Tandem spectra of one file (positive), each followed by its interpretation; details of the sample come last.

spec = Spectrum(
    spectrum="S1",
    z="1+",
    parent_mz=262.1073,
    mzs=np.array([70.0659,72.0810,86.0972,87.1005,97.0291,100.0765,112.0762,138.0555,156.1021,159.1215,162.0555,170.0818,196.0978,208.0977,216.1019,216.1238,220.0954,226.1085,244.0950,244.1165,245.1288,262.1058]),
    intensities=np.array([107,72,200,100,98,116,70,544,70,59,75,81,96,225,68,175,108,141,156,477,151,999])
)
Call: Precursor loses CH2O2 to 216.1019. Low-mass fragments fit 170.0818 C8H12NO3+, 138.0555 C7H8NO2+, 112.0762 C6H10NO+, 100.0765 C5H10NO+, 97.0291 C5H5O2+, 86.0972 C5H12N+, 72.0810 C4H10N+, 70.0659 C4H8N+. Often a marker: 86.0972 (leucine or isoleucine immonium), 70.0659 (proline immonium); isomers are possible. It comes off at 5.6 min.

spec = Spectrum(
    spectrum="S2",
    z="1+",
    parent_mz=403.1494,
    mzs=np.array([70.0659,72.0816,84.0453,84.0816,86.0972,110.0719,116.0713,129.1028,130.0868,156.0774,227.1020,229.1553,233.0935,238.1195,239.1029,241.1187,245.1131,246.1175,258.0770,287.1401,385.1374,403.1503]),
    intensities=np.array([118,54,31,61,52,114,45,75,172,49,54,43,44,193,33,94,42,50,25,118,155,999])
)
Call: Low-mass fragments fit 156.0774 C6H10N3O2+, 130.0868 C6H12NO2+, 129.1028 C6H13N2O+, 116.0713 C5H10NO2+, 110.0719 C5H8N3+, 86.0972 C5H12N+, 84.0816 C5H10N+, 84.0453 C4H6NO+, 72.0816 C4H10N+, 70.0659 C4H8N+. Often a marker: 110.0719 (histidine immonium), 86.0972 (leucine or isoleucine immonium), 84.0816 (lysine or pipecolate immonium); isomers are possible. It comes off at 5.6 min.

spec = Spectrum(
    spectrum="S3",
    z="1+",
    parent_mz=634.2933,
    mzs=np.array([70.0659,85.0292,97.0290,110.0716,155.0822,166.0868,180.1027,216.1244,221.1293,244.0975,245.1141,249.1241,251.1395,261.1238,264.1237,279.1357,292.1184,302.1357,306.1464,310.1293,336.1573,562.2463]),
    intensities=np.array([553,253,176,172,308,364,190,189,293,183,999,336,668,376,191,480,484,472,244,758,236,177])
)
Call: Low-mass fragments fit 155.0822 C7H11N2O2+, 110.0716 C5H8N3+, 97.0290 C5H5O2+, 85.0292 C4H5O2+, 70.0659 C4H8N+. Often a marker: 110.0716 (histidine immonium), 70.0659 (proline immonium); isomers are possible. It comes off at 5.6 min.

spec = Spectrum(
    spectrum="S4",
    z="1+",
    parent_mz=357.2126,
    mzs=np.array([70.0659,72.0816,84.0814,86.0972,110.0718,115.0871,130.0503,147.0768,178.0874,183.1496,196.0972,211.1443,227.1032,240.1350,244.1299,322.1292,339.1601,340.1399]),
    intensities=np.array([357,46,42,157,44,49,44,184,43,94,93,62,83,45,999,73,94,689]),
    ion=["C4H8N+","C4H10N+","C5H10N+","C5H12N+","C5H8N3+","C5H11N2O+","C5H8NO3+","C5H11N2O3+","C10H12NO2+ (C6H17N3O3 lost)","C10H19N2O+ (C6H10N2O4 lost)","C10H14NO3+ (C6H15N3O2 lost)","C11H19N2O2+ (C5H10N2O3 lost)","C10H15N2O4+ (C6H14N2O lost)","C11H18N3O3+ (C5H11NO2 lost)","C10H18N3O4+ (C6H11NO lost)","","",""]
)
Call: Tentatively Ile-Pro-Gln, CCC(C)C(N)C(=O)N1CCCC1C(=O)NC(CCC(N)=O)C(=O)O or a related isomer (C16H28N4O5, [M+H]+). It comes off at 5.6 min.

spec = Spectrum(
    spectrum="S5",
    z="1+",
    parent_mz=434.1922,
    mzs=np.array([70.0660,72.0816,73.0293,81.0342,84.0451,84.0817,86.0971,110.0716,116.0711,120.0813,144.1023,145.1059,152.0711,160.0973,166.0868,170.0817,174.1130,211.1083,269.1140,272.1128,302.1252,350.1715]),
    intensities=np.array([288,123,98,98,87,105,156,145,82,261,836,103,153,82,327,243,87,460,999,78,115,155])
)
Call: Candidate ion formulas, none certain: C21H28N3O7+ (96% of fragment height). Top candidate: [M+H]+ of C21H27N3O7. If C21H28N3O7+: fragments: 350.1715 C17H24N3O5+, 302.1252 C13H20NO7+, 269.1140 C12H17N2O5+, 211.1083 C10H15N2O3+, 174.1130 C8H16NO3+, 170.0817 C8H12NO3+, 166.0868 C9H12NO2+, 160.0973 C7H14NO3+, 152.0711 C8H10NO2+, 144.1023 C7H14NO2+, 120.0813 C8H10N+, 116.0711 C5H10NO2+, 110.0716 C5H8N3+, 86.0971 C5H12N+, 84.0817 C5H10N+, 84.0451 C4H6NO+, 81.0342 C5H5O+, 73.0293 C3H5O2+, 72.0816 C4H10N+, 70.0660 C4H8N+. It comes off at 5.6 min.

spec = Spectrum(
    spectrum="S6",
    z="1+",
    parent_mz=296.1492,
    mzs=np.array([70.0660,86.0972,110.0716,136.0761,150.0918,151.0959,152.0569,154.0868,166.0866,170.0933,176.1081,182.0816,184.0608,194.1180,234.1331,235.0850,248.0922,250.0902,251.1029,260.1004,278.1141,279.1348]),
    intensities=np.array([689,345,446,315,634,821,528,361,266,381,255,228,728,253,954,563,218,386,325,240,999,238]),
    ion=["C4H8N+","C5H12N+","","C8H10NO+ (C7H12O4 lost)","C9H12NO+ (C6H10O4 lost)","","C4H10NO5+ (C11H12 lost)","C8H12NO2+ (C7H10O3 lost)","C9H12NO2+ (C6H10O3 lost)","","C11H14NO+ (C4H8O4 lost)","C9H12NO3+ (C6H10O2 lost)","C8H10NO4+ (C7H12O lost)","C11H16NO2+ (C4H6O3 lost)","","C12H13NO4+•","C13H14NO4+ (C2H8O lost)","","","","",""]
)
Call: C15H22NO5+; most likely C15H21NO5 as [M+H]+. No structure assigned. It comes off at 5.6 min.

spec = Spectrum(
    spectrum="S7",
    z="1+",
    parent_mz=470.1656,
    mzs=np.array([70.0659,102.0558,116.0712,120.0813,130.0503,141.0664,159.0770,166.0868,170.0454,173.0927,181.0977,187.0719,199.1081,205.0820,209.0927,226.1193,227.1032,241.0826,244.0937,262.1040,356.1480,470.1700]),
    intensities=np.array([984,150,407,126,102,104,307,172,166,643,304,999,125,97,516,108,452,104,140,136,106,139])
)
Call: Low-mass fragments fit 173.0927 C7H13N2O3+, 159.0770 C6H11N2O3+, 141.0664 C6H9N2O2+, 130.0503 C5H8NO3+, 120.0813 C8H10N+, 116.0712 C5H10NO2+, 102.0558 C4H8NO2+, 70.0659 C4H8N+. Often a marker: 70.0659 (proline immonium); isomers are possible. It comes off at 5.6 min.

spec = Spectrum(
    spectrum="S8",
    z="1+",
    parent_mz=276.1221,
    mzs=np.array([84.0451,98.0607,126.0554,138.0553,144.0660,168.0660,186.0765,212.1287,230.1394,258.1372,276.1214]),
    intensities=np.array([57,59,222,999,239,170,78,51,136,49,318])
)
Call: Candidate ion formulas, none certain: C15H18NO4+ (82% of fragment height). Top candidate: [M+H]+ of C15H17NO4. If C15H18NO4+: assigned ions: 186.0765 C8H12NO4+, 168.0660 C8H10NO3+, 144.0660 C6H10NO3+, 138.0553 C7H8NO2+, 126.0554 C6H8NO2+, 98.0607 C5H8NO+, 84.0451 C4H6NO+. It comes off at 5.6 min.

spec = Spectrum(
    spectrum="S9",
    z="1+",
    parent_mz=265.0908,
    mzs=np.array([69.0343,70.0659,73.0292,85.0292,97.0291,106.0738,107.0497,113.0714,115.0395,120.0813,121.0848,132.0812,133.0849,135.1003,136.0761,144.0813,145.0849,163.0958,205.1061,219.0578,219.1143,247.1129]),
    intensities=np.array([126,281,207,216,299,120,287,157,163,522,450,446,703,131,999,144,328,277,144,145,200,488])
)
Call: Low-mass fragments fit 115.0395 C5H7O3+, 113.0714 C5H9N2O+, 107.0497 C7H7O+, 97.0291 C5H5O2+, 85.0292 C4H5O2+, 73.0292 C3H5O2+, 70.0659 C4H8N+, 69.0343 C4H5O+. Often a marker: 70.0659 (proline immonium); isomers are possible. It comes off at 5.6 min.

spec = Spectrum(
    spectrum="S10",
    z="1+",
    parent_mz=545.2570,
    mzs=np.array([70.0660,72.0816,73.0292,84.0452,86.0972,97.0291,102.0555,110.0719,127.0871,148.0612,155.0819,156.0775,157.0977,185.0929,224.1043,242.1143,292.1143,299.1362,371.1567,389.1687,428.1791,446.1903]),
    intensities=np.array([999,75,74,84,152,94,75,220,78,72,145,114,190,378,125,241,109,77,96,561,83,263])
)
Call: Low-mass fragments fit 157.0977 C7H13N2O2+, 156.0775 C6H10N3O2+, 155.0819 C7H11N2O2+, 148.0612 C5H10NO4+, 127.0871 C6H11N2O+, 110.0719 C5H8N3+, 102.0555 C4H8NO2+, 97.0291 C5H5O2+, 86.0972 C5H12N+, 84.0452 C4H6NO+, 73.0292 C3H5O2+, 72.0816 C4H10N+, 70.0660 C4H8N+. Often a marker: 110.0719 (histidine immonium), 86.0972 (leucine or isoleucine immonium), 70.0660 (proline immonium); isomers are possible. It comes off at 5.6 min.

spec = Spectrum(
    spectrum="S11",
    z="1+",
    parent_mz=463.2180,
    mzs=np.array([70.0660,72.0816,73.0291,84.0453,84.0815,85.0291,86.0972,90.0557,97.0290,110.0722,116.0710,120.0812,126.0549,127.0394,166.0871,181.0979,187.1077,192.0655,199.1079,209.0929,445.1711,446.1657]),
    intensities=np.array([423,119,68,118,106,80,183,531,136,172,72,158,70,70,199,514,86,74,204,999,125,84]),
    ion=["C4H8N+","C4H10N+","C3H5O2+","C4H6NO+","C5H10N+","C4H5O2+","C5H12N+","C3H8NO2+","C5H5O2+","C5H8N3+","C5H10NO2+","C8H10N+","C6H8NO2+","C6H7O3+","C9H12NO2+","C9H13N2O2+","C8H15N2O3+","C10H10NO3+","C9H15N2O3+","C10H13N2O3+","",""]
)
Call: C22H31N4O7+; most likely C22H30N4O7 as [M+H]+. No structure assigned. It comes off at 5.6 min.

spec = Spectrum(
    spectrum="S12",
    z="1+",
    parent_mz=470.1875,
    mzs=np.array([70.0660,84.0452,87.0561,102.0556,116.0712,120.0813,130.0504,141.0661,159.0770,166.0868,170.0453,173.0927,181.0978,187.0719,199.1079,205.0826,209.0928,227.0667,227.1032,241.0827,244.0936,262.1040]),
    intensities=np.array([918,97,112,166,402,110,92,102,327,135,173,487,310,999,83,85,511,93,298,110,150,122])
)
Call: Low-mass fragments fit 173.0927 C7H13N2O3+, 159.0770 C6H11N2O3+, 141.0661 C6H9N2O2+, 130.0504 C5H8NO3+, 120.0813 C8H10N+, 116.0712 C5H10NO2+, 102.0556 C4H8NO2+, 87.0561 C3H7N2O+, 84.0452 C4H6NO+, 70.0660 C4H8N+. Often a marker: 70.0660 (proline immonium); isomers are possible. Candidate ion formulas, none certain: C19H28N5O9+ (100% of fragment height). It comes off at 5.6 min.

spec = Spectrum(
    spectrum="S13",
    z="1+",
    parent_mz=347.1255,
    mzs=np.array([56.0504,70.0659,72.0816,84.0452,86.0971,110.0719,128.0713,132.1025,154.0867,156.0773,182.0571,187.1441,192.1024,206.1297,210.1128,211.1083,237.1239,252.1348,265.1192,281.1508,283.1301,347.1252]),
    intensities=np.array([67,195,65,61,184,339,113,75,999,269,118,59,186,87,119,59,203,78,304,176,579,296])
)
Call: Low-mass fragments fit 154.0867 C8H12NO2+, 132.1025 C6H14NO2+, 128.0713 C6H10NO2+, 110.0719 C5H8N3+, 86.0971 C5H12N+, 84.0452 C4H6NO+, 72.0816 C4H10N+, 70.0659 C4H8N+, 56.0504 C3H6N+. Often a marker: 110.0719 (histidine immonium), 86.0971 (leucine or isoleucine immonium), 70.0659 (proline immonium); isomers are possible. It comes off at 5.6 min.

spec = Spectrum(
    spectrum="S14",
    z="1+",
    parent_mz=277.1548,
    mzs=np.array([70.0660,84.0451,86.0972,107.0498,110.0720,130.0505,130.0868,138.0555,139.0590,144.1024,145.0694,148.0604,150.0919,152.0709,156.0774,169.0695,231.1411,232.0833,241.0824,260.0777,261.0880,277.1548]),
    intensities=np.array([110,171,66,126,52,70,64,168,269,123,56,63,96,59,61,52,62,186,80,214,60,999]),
    ion=["C4H8N+","C4H6NO+ (C11H15NO2 lost)","C5H12N+ (C10H9NO3 lost)","C7H7O+ (C8H14N2O2 lost)","","C5H8NO3+ (C10H13N lost)","C6H12NO2+ (C9H9NO lost)","C7H8NO2+ (C8H13NO lost)","","C7H14NO2+ (C8H7NO lost)","","","C9H12NO+ (C6H9NO2 lost)","C8H10NO2+ (C7H11NO lost)","","","","","","","","C15H21N2O3+ (precursor)"]
)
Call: Tentative composition C15H21N2O3+. A better scan would help confirm this. It comes off at 5.6 min.

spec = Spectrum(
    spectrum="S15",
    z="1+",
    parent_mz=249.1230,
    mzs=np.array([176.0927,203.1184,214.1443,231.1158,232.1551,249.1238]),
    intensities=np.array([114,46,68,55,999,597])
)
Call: Tentative composition C13H17N2O3+. A better scan would help confirm this. Some main peaks are unassigned, so the spectrum may be mixed. It comes off at 5.6 min.

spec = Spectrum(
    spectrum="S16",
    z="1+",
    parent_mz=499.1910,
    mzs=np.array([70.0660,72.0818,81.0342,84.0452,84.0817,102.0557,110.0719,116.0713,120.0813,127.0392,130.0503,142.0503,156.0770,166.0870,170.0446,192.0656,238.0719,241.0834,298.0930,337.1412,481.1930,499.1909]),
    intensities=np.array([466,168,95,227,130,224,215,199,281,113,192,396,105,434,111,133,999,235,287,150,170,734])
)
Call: Precursor loses C6H10O5 to 337.1412. Low-mass fragments fit 156.0770 C6H10N3O2+, 142.0503 C6H8NO3+, 130.0503 C5H8NO3+, 127.0392 C6H7O3+, 120.0813 C8H10N+, 116.0713 C5H10NO2+, 110.0719 C5H8N3+, 102.0557 C4H8NO2+, 84.0817 C5H10N+, 84.0452 C4H6NO+, 81.0342 C5H5O+, 70.0660 C4H8N+. Often a marker: 120.0813 (phenylalanine immonium), 110.0719 (histidine immonium), 84.0452 (glutamate or glutamine fragment); isomers are possible. It comes off at 5.6 min.

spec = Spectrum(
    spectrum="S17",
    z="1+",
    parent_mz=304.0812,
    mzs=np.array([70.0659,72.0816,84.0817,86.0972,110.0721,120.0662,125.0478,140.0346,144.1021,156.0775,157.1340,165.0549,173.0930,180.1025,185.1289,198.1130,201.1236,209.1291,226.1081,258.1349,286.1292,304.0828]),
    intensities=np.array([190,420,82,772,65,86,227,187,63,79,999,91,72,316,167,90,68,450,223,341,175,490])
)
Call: Low-mass fragments fit 173.0930 C7H13N2O3+, 156.0775 C6H10N3O2+, 140.0346 C6H6NO3+, 120.0662 C4H10NO3+, 110.0721 C5H8N3+, 86.0972 C5H12N+, 84.0817 C5H10N+, 72.0816 C4H10N+, 70.0659 C4H8N+. Often a marker: 86.0972 (leucine or isoleucine immonium), 70.0659 (proline immonium); isomers are possible. It comes off at 5.6 min.

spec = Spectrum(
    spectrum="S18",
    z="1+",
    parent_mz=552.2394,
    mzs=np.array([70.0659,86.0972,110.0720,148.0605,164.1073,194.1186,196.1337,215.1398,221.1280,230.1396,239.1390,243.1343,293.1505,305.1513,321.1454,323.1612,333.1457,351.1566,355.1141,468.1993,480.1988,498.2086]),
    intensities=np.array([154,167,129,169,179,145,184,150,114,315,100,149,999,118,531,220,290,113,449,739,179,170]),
    ion=["C4H8N+","C5H12N+","C5H8N3+","C5H10NO4+","C10H14NO+","C11H16NO2+","C11H18NO2+","C10H19N2O3+","","C11H20NO4+","","C11H19N2O4+","C15H21N2O4+","","","C16H23N2O5+","","","","C21H30N3O9+ (CH8O4 lost)","C22H30N3O9+ (H8O4 lost)",""]
)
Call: C22H38N3O13+; most likely C22H37N3O13 as [M+H]+. No structure assigned. It comes off at 5.6 min.

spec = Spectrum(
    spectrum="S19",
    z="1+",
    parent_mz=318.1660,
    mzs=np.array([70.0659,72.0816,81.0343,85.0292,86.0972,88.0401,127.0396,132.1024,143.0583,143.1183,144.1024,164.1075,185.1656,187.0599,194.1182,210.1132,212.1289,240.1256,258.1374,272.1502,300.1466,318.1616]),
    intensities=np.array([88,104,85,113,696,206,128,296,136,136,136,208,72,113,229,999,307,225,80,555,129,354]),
    ion=["C4H8N+","C4H10N+","C5H5O+","C4H5O2+","C5H12N+","C3H6NO2+","C6H7O3+ (C7H17N3O3 lost)","C6H14NO2+ (C7H10N2O4 lost)","","C7H15N2O+ (C6H9NO5 lost)","C7H14NO2+ (C6H10N2O4 lost)","C10H14NO+ (C3H10N2O5 lost)","C10H21N2O+ (C3H3NO5 lost)","C6H9N3O4+•","C11H16NO2+ (C2H8N2O4 lost)","C11H16NO3+ (C2H8N2O3 lost)","C11H18NO3+ (C2H6N2O3 lost)","","","","",""]
)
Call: C13H24N3O6+; most likely C13H23N3O6 as [M+H]+. No structure assigned. A better scan would help confirm this. It comes off at 5.6 min.

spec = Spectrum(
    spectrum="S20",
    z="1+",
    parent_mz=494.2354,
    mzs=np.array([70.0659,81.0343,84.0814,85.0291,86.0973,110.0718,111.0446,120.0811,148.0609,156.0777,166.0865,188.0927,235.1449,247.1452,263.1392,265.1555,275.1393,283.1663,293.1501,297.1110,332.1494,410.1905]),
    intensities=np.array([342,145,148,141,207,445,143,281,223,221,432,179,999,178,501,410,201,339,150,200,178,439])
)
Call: Low-mass fragments fit 156.0777 C6H10N3O2+, 120.0811 C8H10N+, 111.0446 C6H7O2+, 110.0718 C5H8N3+, 86.0973 C5H12N+, 85.0291 C4H5O2+, 84.0814 C5H10N+, 81.0343 C5H5O+, 70.0659 C4H8N+. Often a marker: 120.0811 (phenylalanine immonium), 110.0718 (histidine immonium), 86.0973 (leucine or isoleucine immonium); isomers are possible. It comes off at 5.6 min.

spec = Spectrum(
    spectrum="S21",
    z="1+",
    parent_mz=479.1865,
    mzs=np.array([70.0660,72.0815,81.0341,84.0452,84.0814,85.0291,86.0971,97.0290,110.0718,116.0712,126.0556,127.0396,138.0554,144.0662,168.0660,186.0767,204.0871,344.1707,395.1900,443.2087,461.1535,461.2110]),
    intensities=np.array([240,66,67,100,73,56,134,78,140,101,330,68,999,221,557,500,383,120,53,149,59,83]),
    ion=["C4H8N+","C4H10N+","C5H5O+","C4H6NO+","C5H10N+","C4H5O2+","C5H12N+","C5H5O2+","","C5H10NO2+","C6H8NO2+","C6H7O3+","C7H8NO2+","C6H10NO3+","C8H10NO3+","C8H12NO4+","C8H14NO5+","C16H26NO7+ (C3H5NO5 lost)","","","",""]
)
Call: Likely (NAG)(NAM)-None, CC(=O)NC1C(OC2C(CO)OC(O)C(NC(C)=O)C2OC(C)C(=O)O)OC(CO)C(O)C1O or a close isomer (C19H32N2O13, [M+H-H2O]+). It comes off at 5.6 min.
Chance of each structure: (NAG)(NAM)-None, CC(=O)NC1C(OC2C(CO)OC(O)C(NC(C)=O)C2OC(C)C(=O)O)OC(CO)C(O)C1O as [M+H-H2O]+ 23%; (NAG)(anNAM)-None, CC(=O)NC1C(OC2C3COC(O3)C(NC(C)=O)C2OC(C)C(=O)O)OC(CO)C(O)C1O as [M+H]+ 7%; beta-MurNAc-(1->4)-GlcpNAc, CC(=O)NC1C(O)OC(CO)C(OC2OC(CO)C(O)C(OC(C)C(=O)O)C2NC(C)=O)C1O as [M+H-H2O]+ 7%; CC(=O)NC1C(OC(=O)C(C)OC2C(O)C(CO)OC(O)C2NC(C)=O)OC(CO)C(O)C1O as [M+H-H2O]+ 3%; not listed 60%

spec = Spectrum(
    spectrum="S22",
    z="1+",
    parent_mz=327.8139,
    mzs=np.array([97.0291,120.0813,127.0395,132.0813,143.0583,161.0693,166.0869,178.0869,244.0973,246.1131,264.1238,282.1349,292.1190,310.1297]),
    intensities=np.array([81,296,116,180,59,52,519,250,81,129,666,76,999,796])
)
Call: Low-mass fragments fit 127.0395 C6H7O3+, 120.0813 C8H10N+, 97.0291 C5H5O2+. Often a marker: 120.0813 (phenylalanine immonium); isomers are possible. It comes off at 5.6 min.

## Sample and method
Source given for the study: cereal vinegar sediment (food)
MS platform: Q Exactive HF-X
Study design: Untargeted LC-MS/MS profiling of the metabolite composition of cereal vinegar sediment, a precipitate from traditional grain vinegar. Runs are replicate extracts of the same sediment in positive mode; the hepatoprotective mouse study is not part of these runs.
Material: cereal vinegar sediment
Method: positive mode, HSS T3, Q Exactive HF-X
Extract: 80% methanol
Title: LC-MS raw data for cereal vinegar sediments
